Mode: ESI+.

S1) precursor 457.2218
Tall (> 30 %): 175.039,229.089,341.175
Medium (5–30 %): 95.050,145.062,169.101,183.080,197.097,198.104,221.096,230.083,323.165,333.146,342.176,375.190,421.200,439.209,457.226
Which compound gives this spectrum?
Tentative composition C26H33O7+. This scan alone may not settle the call. Confidence 0.82. Elutes at 357 s.
Peaks:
  m/z 95.050 C6H7O+
  m/z 169.101 C13H13+
  m/z 175.039 C10H7O3+
  m/z 183.080 C13H11O+
  m/z 197.097 C14H13O+
  m/z 221.096 C16H13O+
  m/z 323.165 C21H23O3+ (C5H10O4 lost)
  m/z 341.175 C21H25O4+ (C5H8O3 lost)
  m/z 421.200 C26H29O5+ (2 H2O lost)
  m/z 439.209 C26H31O6+ (H2O lost)
  m/z 457.226 precursor

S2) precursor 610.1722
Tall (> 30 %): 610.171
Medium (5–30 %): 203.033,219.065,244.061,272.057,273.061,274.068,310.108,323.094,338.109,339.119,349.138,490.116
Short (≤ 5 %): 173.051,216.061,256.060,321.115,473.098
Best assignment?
Formula candidates: C20H37NO18P+ (100% of fragment height). The first would be C20H36NO18P as [M+H]+. Under C20H37NO18P+: fragment formulas: 339.119 C13H24O8P+, 338.109 C12H20NO10+, 323.094 C19H15O5+, 321.115 C20H17O4+, 274.068 C7H17NO8P+, 272.057 C14H10NO5+, 244.061 C13H10NO4+, 219.065 C12H11O4+, 216.061 C5H15NO6P+. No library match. Elutes at 389 s.

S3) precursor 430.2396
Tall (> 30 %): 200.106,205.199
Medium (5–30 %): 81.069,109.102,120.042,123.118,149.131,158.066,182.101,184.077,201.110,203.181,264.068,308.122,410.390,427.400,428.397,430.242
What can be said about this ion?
Fragments with one fitting formula: 123.118 C9H15+, 109.102 C8H13+. No confident formula. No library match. Elutes at 416 s.

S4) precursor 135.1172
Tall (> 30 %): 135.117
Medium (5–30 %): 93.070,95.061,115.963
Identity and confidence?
Ion formula C10H15+; adduct and structure open. Elutes at 428 s.

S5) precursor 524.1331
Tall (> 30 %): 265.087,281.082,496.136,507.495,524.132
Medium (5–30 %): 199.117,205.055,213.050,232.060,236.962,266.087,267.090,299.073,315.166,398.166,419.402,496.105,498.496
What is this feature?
Neutral losses: CO to 496.136, C2H4 to 496.105. No confident formula. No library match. Elutes at 429 s.

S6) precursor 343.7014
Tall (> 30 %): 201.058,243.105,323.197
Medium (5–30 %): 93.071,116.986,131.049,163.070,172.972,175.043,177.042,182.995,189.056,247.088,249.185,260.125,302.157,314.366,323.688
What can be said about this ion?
Fragments with one fitting formula: 93.071 C7H9+. No confident formula. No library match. Elutes at 441 s.

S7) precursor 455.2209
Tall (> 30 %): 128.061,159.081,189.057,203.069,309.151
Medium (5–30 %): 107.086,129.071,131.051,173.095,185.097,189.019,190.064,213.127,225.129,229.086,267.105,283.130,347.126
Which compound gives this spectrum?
Fragments with one fitting formula: 129.071 C10H9+, 107.086 C8H11+. No confident formula. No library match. Elutes at 444 s.

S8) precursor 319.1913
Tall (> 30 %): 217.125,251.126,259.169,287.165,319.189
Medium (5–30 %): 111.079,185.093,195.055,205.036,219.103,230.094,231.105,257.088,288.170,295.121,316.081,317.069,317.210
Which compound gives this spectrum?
Tentative composition C19H27O4+. Elutes at 448 s.

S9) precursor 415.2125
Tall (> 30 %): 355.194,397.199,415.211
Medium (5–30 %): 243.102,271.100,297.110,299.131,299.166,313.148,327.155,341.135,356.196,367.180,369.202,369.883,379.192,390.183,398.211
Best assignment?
C24H31O6+; most likely C24H30O6 as [M+H]+. No structure assigned. This scan alone may not settle the call. Confidence 0.74. Elutes at 450 s.
Peaks:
  m/z 243.102 C15H15O3+ (C9H16O3 lost)
  m/z 297.110 C18H17O4+ (C6H14O2 lost)
  m/z 299.166 C19H23O3+ (C5H8O3 lost)
  m/z 379.192 C24H27O4+ (2 H2O lost)
  m/z 397.199 C24H29O5+ (H2O lost)
  m/z 415.211 precursor

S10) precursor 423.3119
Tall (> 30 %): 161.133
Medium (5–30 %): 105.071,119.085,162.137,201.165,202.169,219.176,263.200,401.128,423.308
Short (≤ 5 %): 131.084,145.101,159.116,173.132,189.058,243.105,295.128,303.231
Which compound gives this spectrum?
Tentative composition C25H43O5+. Confidence 0.68. Elutes at 472 s.
Peaks:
  m/z 105.071 C8H9+
  m/z 119.085 C9H11+
  m/z 145.101 C11H13+
  m/z 159.116 C12H15+
  m/z 161.133 C12H17+
  m/z 173.132 C13H17+
  m/z 201.165 C15H21+
  m/z 219.176 C15H23O+
  m/z 263.200 C17H27O2+ (C8H16O3 lost)
  m/z 423.308 precursor

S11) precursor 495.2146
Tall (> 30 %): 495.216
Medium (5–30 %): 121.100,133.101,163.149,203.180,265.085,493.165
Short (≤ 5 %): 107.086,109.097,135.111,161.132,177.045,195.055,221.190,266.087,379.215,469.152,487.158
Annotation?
Fragments with one fitting formula: 163.149 C12H19+, 135.111 C5H15N2O2+, 133.101 C10H13+, 107.086 C8H11+. No confident formula. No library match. Elutes at 476 s.

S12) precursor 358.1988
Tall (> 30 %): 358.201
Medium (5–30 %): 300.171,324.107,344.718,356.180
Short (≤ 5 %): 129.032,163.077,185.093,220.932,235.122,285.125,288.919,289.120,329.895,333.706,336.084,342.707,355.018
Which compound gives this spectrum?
Ion formula C19H29NNaO4+; adduct and structure open. Another ion of the same compound would help confirm this. Elutes at 493 s.

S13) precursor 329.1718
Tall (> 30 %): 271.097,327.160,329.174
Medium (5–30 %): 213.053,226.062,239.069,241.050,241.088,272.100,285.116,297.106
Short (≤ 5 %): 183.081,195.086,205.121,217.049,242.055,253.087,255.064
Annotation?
Formula candidates: C20H25O4+ (53% of fragment height). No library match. Elutes at 497 s.

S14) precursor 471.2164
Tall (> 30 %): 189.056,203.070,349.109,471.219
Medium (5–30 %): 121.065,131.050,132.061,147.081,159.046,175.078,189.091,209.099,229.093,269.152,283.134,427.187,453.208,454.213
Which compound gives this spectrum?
Neutral losses: H2O to 453.208. Formula candidates: C22H35N2O7S+ (96% of fragment height). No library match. Elutes at 514 s.

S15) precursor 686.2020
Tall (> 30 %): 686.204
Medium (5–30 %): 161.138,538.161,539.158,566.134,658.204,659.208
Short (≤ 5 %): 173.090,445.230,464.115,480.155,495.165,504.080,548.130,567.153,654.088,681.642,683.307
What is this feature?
Neutral losses: CO to 658.204. Fragments with one fitting formula: 161.138 C6H17N4O+. No confident formula. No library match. Elutes at 516 s.

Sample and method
Species: Citrus sinensis
MS platform: maXis 4G
Preparation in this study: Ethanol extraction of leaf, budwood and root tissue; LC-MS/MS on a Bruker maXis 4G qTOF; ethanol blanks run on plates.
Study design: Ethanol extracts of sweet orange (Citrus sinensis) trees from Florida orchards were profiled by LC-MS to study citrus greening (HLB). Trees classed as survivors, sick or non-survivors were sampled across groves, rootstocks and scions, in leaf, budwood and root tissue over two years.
Material: Roots
Setting: orchard grove
Extract: ethanol
Genotype: rootstock Sour Orange
Strain: Parson Brown scion
Health: Sick
Disease rating: 4
Study: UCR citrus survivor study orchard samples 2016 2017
